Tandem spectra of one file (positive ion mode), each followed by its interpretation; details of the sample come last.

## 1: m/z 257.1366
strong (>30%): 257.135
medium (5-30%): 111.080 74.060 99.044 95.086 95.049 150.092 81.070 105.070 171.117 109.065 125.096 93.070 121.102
Small ions: 171.117 C13H15+, 150.092 C9H12NO+, 111.080 C7H11O+, 109.065 C7H9O+, 105.070 C8H9+, 99.044 C5H7O2+, 95.086 C7H11+, 95.049 C6H7O+, 93.070 C7H9+, 81.070 C6H9+, 74.060 C3H8NO+. Elutes at 156 s.

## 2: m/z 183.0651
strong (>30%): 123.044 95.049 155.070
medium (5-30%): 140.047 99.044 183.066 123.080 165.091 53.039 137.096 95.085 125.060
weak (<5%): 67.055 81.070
[M+H]+ of C9H10O4, probably Syringaldehyde, COc1cc(C=O)cc(OC)c1O. Likely class: Phenols. Elutes at 159 s.
Peak assignments: 53.039: C4H5+ (loss of C5H6O4) | 95.049: C6H7O+ (loss of C3H4O3) | 95.085: C7H11+ (loss of C2O4) | 99.044: C5H7O2+ (loss of C4H4O2) | 123.044: C7H7O2+ (loss of C2H4O2) | 125.060: C7H9O2+ (loss of C2H2O2) | 140.047: C7H8O3+• | 155.070: C8H11O3+ (loss of CO) | 183.066: C9H11O4+ (precursor)
Structure candidates for C9H10O4 [M+H]+, most likely first: 76% Syringaldehyde, COc1cc(C=O)cc(OC)c1O | 24% none of these

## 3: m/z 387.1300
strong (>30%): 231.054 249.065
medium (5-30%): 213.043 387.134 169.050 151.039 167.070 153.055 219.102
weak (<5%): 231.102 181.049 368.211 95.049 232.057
Small ions: 169.050 C8H9O4+, 167.070 C9H11O3+, 153.055 C8H9O3+. Elutes at 164 s.

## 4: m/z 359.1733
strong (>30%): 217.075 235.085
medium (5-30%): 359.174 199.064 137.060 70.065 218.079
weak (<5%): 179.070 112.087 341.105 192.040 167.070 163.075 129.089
Likely metal adduct ion. Elutes at 167 s.

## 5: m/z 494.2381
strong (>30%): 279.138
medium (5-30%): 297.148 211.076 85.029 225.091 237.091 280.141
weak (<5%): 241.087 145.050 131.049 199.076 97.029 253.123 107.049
Ion C25H36NO9+, likely [M+NH4]+ of C25H32O9; structure open. Some main peaks are unassigned, so the spectrum may be mixed. Elutes at 169 s.

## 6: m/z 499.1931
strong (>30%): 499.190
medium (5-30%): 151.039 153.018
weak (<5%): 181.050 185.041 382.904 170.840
No confident match or formula. Elutes at 171 s.

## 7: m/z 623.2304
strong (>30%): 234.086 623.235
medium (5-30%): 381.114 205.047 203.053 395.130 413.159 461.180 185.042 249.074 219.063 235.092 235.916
Ion C28H40NaO14+, likely [M+Na]+ of C28H40O14; structure open. Elutes at 172 s.
Peak assignments: 185.042: C6H10NaO5+ | 203.053: C6H12NaO6+ | 205.047: C9H10NaO4+ | 219.063: C10H12NaO4+ | 234.086: C11H15NaO4+• | 249.074: C11H14NaO5+ | 395.130: C17H24NaO9+ | 461.180: C24H29O9+ (loss of C4H11NaO5) | 623.235: C28H40NaO14+ (precursor)
Structure candidates for C28H40O14 [M+Na]+, most likely first: 16% COc1cc(CCCO)cc(OC)c1OC(CO)C(O)c1cc(OC)c(OC2OC(CO)C(O)C(O)C2O)c(OC)c1 (in silico) | 84% none of these

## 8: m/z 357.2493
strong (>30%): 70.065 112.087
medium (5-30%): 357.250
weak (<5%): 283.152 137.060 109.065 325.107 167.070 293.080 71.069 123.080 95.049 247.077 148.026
Tentative formulas, best first: C17H33N4O4+, score 0.73. Top candidate: [M+H]+ of C17H32N4O4. If C17H33N4O4+: assigned ions: 112.087 C5H10N3+, 70.065 C4H8N+. Elutes at 173 s.

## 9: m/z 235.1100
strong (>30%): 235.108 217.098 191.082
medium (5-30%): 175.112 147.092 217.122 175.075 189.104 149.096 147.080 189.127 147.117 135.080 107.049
Neutral losses: CH2O2 to 189.104. Small ions: 147.117 C11H15+, 107.049 C7H7O+. Elutes at 174 s.

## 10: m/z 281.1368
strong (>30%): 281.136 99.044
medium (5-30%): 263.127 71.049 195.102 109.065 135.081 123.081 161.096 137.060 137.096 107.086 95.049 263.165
Tentative composition C13H22NaO5+. Elutes at 187 s.
Peak assignments: 71.049: C4H7O+ | 95.049: C6H7O+ (loss of C7H15NaO4) | 99.044: C5H7O2+ (loss of C8H15NaO3) | 107.086: C8H11+ (loss of C5H11NaO5) | 109.065: C7H9O+ (loss of C6H13NaO4) | 137.060: C8H9O2+ (loss of C5H13NaO3) | 137.096: C9H13O+ (loss of C4H9NaO4) | 161.096: C11H13O+ (loss of C2H9NaO4) | 195.102: C11H15O3+ (loss of C2H7NaO2) | 281.136: C13H22NaO5+ (precursor)

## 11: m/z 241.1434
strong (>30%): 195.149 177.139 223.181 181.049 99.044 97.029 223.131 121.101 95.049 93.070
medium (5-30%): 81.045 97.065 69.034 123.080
Tentative composition C13H21O4+. Elutes at 190 s.
Peak assignments: 69.034: C4H5O+ (loss of C9H16O3) | 93.070: C7H9+ (loss of C6H12O4) | 95.049: C6H7O+ (loss of C7H14O3) | 97.029: C5H5O2+ (loss of C8H16O2) | 97.065: C6H9O+ (loss of C7H12O3) | 99.044: C5H7O2+ (loss of C8H14O2)

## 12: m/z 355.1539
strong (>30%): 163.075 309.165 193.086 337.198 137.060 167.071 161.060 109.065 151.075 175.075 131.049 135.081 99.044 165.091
Small ions: 167.071 C9H11O3+, 165.091 C10H13O2+, 151.075 C9H11O2+, 137.060 C8H9O2+, 109.065 C7H9O+, 99.044 C5H7O2+. Elutes at 190 s.

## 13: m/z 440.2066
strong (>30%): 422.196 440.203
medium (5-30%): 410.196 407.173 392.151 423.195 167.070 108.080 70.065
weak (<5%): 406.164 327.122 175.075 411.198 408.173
Neutral losses: H2O to 422.196, CH2O to 410.196. Small ions: 167.070 C9H11O3+, 70.065 C4H8N+. Elutes at 190 s.

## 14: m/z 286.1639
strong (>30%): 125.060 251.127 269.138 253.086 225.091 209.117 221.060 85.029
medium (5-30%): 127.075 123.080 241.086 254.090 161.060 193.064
Ion C14H24NO5+, likely [M+NH4]+ of C14H20O5; structure open. This scan alone may not settle the call. Elutes at 192 s.
Peak assignments: 85.029: C4H5O2+ | 125.060: C7H9O2+ (loss of C7H15NO3) | 127.075: C7H11O2+ (loss of C7H13NO3) | 209.117: C12H17O3+ (loss of C2H7NO2) | 251.127: C14H19O4+ (loss of H2O + NH3) | 269.138: C14H21O5+ (loss of NH3)
Structure candidates for C14H20O5 [M+NH4]+, most likely first: 33% CC1(C2CCC(C3(C)CCC(=O)O3)O2)CCC(=O)O1 | 67% none of these

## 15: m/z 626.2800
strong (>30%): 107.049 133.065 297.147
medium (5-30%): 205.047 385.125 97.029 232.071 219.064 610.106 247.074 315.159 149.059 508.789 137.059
Tentatively O=C(CCc1ccc(O)cc1)CC(CCc1ccc(O)cc1)OC1OCC(O)C(OC2OC(CO)C(O)C(O)C2O)C1O or a related isomer (C30H40O13, [M+NH4]+). Elutes at 200 s.
Peak assignments: 97.029: C5H5O2+ | 107.049: C7H7O+ | 133.065: C9H9O+ | 137.059: C8H9O2+ | 149.059: C9H9O2+ | 219.064: C12H11O4+ | 247.074: C17H11O2+ | 315.159: C19H23O4+
Structure candidates for C30H40O13 [M+NH4]+, most likely first: 5% O=C(CCc1ccc(O)cc1)CC(CCc1ccc(O)cc1)OC1OC(CO)C(O)C(O)C1OC1OCC(O)(CO)C1O | 4% O=C(CCc1ccc(O)cc1)CC(CCc1ccc(O)cc1)OC1OC(COC2OC(CO)C(O)C2O)C(O)C(O)C1O | 4% O=C(CCc1ccc(O)cc1)CC(CCc1ccc(O)cc1)OC1OC(COC2OCC(O)(CO)C2O)C(O)C(O)C1O | 3% O=C(CCc1ccc(O)cc1)CC(CCc1ccc(O)cc1)OC1OCC(O)C(OC2OC(CO)C(O)C(O)C2O)C1O | 84% none of these

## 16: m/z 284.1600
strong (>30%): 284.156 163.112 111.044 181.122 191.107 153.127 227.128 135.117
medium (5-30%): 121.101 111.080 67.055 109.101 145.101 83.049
Tentative formulas, best first: C13H22N3O4+, score 0.77. Top candidate: [M+H]+ of C13H21N3O4. If C13H22N3O4+: main product ions: 227.128 C12H19O4+, 191.107 C12H15O2+, 181.122 C11H17O2+, 163.112 C11H15O+, 153.127 C10H17O+, 145.101 C11H13+, 135.117 C10H15+, 111.080 C7H11O+, 111.044 C6H7O2+, 109.101 C8H13+, 83.049 C5H7O+, 67.055 C5H7+. Elutes at 201 s.

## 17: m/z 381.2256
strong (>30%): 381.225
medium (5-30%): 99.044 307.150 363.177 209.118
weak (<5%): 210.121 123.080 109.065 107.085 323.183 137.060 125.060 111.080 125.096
Small ions: 137.060 C8H9O2+, 125.060 C7H9O2+, 111.080 C7H11O+, 109.065 C7H9O+, 107.085 C8H11+, 99.044 C5H7O2+. Elutes at 212 s.

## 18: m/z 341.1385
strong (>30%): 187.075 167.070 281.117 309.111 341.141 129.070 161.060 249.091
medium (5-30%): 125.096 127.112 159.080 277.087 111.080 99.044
Tentative formulas, best first: C20H21O5+, score 0.50. If C20H21O5+: main product ions: 281.117 C18H17O3+, 249.091 C17H13O2+, 187.075 C12H11O2+, 167.070 C9H11O3+, 161.060 C10H9O2+, 159.080 C11H11O+, 129.070 C10H9+, 127.112 C8H15O+, 111.080 C7H11O+, 99.044 C5H7O2+. Elutes at 212 s.

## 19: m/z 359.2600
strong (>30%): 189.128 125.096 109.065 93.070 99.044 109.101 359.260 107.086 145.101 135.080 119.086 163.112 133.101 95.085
Small ions: 163.112 C11H15O+, 145.101 C11H13+, 133.101 C10H13+, 119.086 C9H11+, 109.101 C8H13+, 109.065 C7H9O+, 107.086 C8H11+, 99.044 C5H7O2+, 95.085 C7H11+, 93.070 C7H9+. Elutes at 221 s.

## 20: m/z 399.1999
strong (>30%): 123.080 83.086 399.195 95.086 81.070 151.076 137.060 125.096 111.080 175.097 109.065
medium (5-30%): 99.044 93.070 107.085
Tentative formulas, best first: C20H31O8+, score 0.33. Small ions: 151.076 C9H11O2+, 137.060 C8H9O2+, 111.080 C7H11O+, 109.065 C7H9O+, 107.085 C8H11+, 99.044 C5H7O2+, 95.086 C7H11+, 93.070 C7H9+, 83.086 C6H11+, 81.070 C6H9+. Elutes at 222 s.

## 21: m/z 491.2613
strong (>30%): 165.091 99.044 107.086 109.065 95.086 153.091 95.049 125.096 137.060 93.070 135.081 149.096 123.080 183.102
Small ions: 165.091 C10H13O2+, 153.091 C9H13O2+, 149.096 C10H13O+, 137.060 C8H9O2+, 109.065 C7H9O+, 107.086 C8H11+, 99.044 C5H7O2+, 95.086 C7H11+, 95.049 C6H7O+, 93.070 C7H9+. Elutes at 224 s.

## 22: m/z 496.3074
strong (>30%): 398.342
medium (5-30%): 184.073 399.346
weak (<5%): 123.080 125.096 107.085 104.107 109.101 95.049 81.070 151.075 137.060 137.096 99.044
Tentative composition C27H46NO5S+. Elutes at 226 s.
Peak assignments: 184.073: C9H12O4+• | 398.342: C27H44NO+ (loss of H2O4S)

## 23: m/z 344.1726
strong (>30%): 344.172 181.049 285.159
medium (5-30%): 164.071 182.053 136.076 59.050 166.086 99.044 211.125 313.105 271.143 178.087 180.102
Tentative formulas, best first: C15H27N3O4P+, score 0.10. Small ions: 166.086 C9H12NO2+, 136.076 C8H10NO+, 99.044 C5H7O2+, 59.050 C3H7O+. Elutes at 230 s.

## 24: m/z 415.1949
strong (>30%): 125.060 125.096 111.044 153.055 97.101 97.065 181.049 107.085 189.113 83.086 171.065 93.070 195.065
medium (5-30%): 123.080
Tentative formulas, best first: C20H31O9+, score 0.39. Small ions: 171.065 C8H11O4+, 153.055 C8H9O3+, 125.060 C7H9O2+, 111.044 C6H7O2+, 107.085 C8H11+, 97.101 C7H13+, 97.065 C6H9O+, 93.070 C7H9+, 83.086 C6H11+. Elutes at 234 s.

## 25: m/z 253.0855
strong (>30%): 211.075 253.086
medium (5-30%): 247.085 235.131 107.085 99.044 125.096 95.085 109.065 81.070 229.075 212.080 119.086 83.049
Tentative composition C16H13O3+. Elutes at 236 s.
Peak assignments: 83.049: C5H7O+ (loss of C11H6O2) | 99.044: C5H7O2+ (loss of C11H6O) | 211.075: C14H11O2+ (loss of C2H2O) | 253.086: C16H13O3+ (precursor)

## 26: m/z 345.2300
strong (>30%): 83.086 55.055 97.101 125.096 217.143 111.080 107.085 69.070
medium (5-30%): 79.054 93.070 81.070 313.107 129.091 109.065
Small ions: 129.091 C7H13O2+, 111.080 C7H11O+, 109.065 C7H9O+, 107.085 C8H11+, 97.101 C7H13+, 93.070 C7H9+, 83.086 C6H11+, 81.070 C6H9+, 79.054 C6H7+, 69.070 C5H9+. Elutes at 236 s.

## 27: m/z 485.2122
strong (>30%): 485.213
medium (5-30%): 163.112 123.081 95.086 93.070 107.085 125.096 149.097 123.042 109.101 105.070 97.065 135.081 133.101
Small ions: 163.112 C11H15O+, 149.097 C10H13O+, 133.101 C10H13+, 109.101 C8H13+, 107.085 C8H11+, 105.070 C8H9+, 97.065 C6H9O+, 95.086 C7H11+, 93.070 C7H9+. Elutes at 236 s.

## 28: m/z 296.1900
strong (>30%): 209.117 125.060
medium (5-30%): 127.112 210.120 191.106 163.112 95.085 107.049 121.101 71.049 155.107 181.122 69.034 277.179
Small ions: 95.085 C7H11+, 71.049 C4H7O+, 69.034 C4H5O+. Elutes at 239 s.

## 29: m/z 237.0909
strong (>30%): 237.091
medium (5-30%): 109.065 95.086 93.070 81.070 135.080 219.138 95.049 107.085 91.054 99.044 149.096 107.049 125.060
Tentative composition C16H13O2+. May be an in-source fragment. Elutes at 246 s.

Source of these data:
Organism: Homo sapiens
MS platform: Q Exactive
Time: visit 2
Material: stool
Method: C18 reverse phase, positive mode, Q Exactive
Treatment: sleep restriction/sleep loss
Extract: ethanol-water (9:1)
Title: ONR Primary - Stool
Keywords: metabolomics, GNPS, Humans, Sleep
Accession: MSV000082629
